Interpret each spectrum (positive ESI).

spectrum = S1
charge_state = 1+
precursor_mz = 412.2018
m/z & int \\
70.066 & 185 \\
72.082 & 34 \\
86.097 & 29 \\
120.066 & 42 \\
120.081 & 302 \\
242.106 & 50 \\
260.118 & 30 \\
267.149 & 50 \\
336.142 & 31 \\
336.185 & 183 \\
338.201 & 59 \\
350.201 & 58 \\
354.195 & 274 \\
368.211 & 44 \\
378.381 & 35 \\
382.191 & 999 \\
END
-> Precursor loses CH2O to 382.191. Small ions: 120.081 C8H10N+. Commonly read as 120.081 (phenylalanine immonium), though other structures fit. No formula scored well. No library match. RT 11.4 min.

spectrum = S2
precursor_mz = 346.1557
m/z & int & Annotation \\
60.045 & 31 & C2H6NO+ \\
69.071 & 13 & C5H9+ \\
70.066 & 41 & C4H8N+ \\
71.050 & 31 & C4H7O+ \\
90.056 & 31 & C3H8NO2+ \\
106.051 & 154 &  \\
109.102 & 9 & C8H13+ \\
119.086 & 12 & C9H11+ \\
133.101 & 10 & C10H13+ \\
135.117 & 11 &  \\
157.102 & 69 & C12H13+ (C9H7N3O2 lost) \\
173.133 & 27 &  \\
177.164 & 11 &  \\
182.085 & 200 & C12H10N2+• \\
197.095 & 31 & C12H11N3+• \\
197.133 & 35 & C15H17+ (C6H3N3O2 lost) \\
198.103 & 26 & C12H12N3+ (C9H8O2 lost) \\
209.095 & 97 & C13H11N3+• \\
211.111 & 9 &  \\
214.075 & 12 &  \\
215.144 & 131 &  \\
223.169 & 9 &  \\
232.169 & 14 &  \\
255.101 & 26 & C14H13N3O2+• \\
300.150 & 13 & C20H18N3+ (CH2O2 lost) \\
310.202 & 13 &  \\
328.213 & 15 &  \\
346.156 & 999 & precursor \\
END
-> Tentative composition C21H20N3O2+. A better scan would help confirm this. (p = 0.76). RT 11.4 min.

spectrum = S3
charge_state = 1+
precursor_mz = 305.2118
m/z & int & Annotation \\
81.071 & 271 & C6H9+ \\
85.066 & 315 & C5H9O+ \\
91.055 & 104 & C7H7+ \\
95.086 & 120 & C7H11+ \\
98.976 & 999 &  \\
105.070 & 151 & C8H9+ \\
116.986 & 566 &  \\
117.070 & 244 & C9H9+ (C10H20O3 lost) \\
119.086 & 333 & C9H11+ (C10H18O3 lost) \\
129.071 & 234 & C10H9+ (C9H20O3 lost) \\
131.086 & 505 & C10H11+ (C9H18O3 lost) \\
144.045 & 246 &  \\
145.102 & 287 & C11H13+ (C8H16O3 lost) \\
157.102 & 345 & C12H13+ (C7H16O3 lost) \\
171.117 & 312 & C13H15+ (C6H14O3 lost) \\
185.133 & 105 & C14H17+ (C5H12O3 lost) \\
195.117 & 132 &  \\
211.149 & 120 & C16H19+ (C3H10O3 lost) \\
213.080 & 272 &  \\
213.128 & 104 &  \\
225.164 & 256 & C17H21+ (C2H8O3 lost) \\
227.180 & 229 & C17H23+ (C2H6O3 lost) \\
229.160 & 135 & C16H21O+ (C3H8O2 lost) \\
231.091 & 290 &  \\
251.180 & 131 & C19H23+ (3 H2O lost) \\
269.191 & 360 & C19H25O+ (2 H2O lost) \\
287.201 & 610 & C19H27O2+ (H2O lost) \\
305.212 & 459 & precursor \\
END
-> C19H29O3+; most likely C19H28O3 as [M+H]+. No structure assigned. (p = 0.84). RT 11.5 min.

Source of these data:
Species: Bacillus amyloliquefaciens
MS platform: Q Exactive
Preparation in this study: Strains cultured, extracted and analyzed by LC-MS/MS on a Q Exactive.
Run details: strain: GZYCT-4
Project: Tiny Earth JGI strains Batch 1
Tags: Tiny Earth, JGI, Antibiotic Discovery
Repository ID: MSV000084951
